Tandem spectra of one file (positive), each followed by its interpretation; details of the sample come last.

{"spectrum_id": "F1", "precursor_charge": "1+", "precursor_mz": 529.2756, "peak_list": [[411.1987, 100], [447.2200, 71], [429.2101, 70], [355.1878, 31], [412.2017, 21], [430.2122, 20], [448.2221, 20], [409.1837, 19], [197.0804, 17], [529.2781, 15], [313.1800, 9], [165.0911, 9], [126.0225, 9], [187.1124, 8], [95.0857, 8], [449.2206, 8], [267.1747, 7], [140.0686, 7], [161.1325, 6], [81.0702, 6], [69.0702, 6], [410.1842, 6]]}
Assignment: Fragments with one fitting formula: 161.1325 C12H17+, 95.0857 C7H11+, 81.0702 C6H9+, 69.0702 C5H9+. Eluted at 264 s.

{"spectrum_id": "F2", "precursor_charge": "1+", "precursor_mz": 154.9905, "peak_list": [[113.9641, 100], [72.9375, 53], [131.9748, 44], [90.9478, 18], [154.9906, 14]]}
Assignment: Reads as inorganic or metal-containing ion. Confidence 0.80. Eluted at 269 s.

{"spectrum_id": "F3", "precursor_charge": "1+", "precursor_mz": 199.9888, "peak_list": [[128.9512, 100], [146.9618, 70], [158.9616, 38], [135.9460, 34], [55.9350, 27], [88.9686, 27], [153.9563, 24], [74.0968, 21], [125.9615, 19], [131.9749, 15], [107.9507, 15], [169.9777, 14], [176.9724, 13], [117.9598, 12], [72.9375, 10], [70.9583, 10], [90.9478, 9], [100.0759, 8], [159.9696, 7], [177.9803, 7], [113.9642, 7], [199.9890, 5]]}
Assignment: Reads as inorganic or metal-containing ion. Confidence 0.80. Eluted at 271 s.

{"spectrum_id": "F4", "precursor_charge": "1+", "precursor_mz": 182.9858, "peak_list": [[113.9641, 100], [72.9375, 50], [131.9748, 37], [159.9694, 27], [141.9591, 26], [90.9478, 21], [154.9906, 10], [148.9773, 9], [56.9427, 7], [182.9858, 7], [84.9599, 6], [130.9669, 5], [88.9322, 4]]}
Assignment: Reads as inorganic or metal-containing ion. Confidence 0.80. Eluted at 266 s.

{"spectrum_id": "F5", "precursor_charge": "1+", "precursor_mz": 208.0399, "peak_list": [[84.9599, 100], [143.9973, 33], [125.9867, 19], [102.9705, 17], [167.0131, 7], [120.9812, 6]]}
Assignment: Probably not a sample metabolite as such: calcium adduct ion, CaC7H10N3O2+. Confidence 0.80. Eluted at 268 s.

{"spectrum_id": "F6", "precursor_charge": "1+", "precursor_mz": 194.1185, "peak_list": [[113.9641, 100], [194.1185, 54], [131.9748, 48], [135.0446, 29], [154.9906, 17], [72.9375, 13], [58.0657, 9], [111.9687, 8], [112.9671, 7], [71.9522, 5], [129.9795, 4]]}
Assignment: Best ion formula, uncertain: C11H16NO2+. A better scan would help confirm this. Much of the strong signal is not assigned to this ion. Eluted at 266 s.

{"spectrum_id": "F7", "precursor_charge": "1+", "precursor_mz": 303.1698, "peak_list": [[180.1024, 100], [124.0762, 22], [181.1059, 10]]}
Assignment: Best ion formula, uncertain: C17H23N2O3+. Confidence 0.53. Eluted at 263 s.
Peak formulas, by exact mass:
- 180.1024 = C10H14NO2+
- 124.0762 = C7H10NO+

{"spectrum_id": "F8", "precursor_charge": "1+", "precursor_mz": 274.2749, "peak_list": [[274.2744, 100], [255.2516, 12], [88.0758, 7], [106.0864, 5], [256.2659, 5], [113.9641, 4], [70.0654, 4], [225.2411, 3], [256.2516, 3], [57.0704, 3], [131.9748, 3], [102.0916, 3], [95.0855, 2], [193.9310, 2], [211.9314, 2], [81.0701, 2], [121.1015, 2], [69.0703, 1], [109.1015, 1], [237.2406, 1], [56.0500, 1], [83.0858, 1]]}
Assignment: Composition C16H36NO2+; not identified further. Eluted at 272 s.

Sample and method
Organism or sample type: Mus musculus
Instrument: Q-Exactive
Study design: Fecal metabolomes of atherosclerosis-prone knockout mice on a high-fat diet were followed over time. Mice were exposed to intermittent hypoxia and hypercapnia (a model of sleep apnea) or room air to find gut metabolites predicting exposure.
Material: feces
Study: assorted dataset
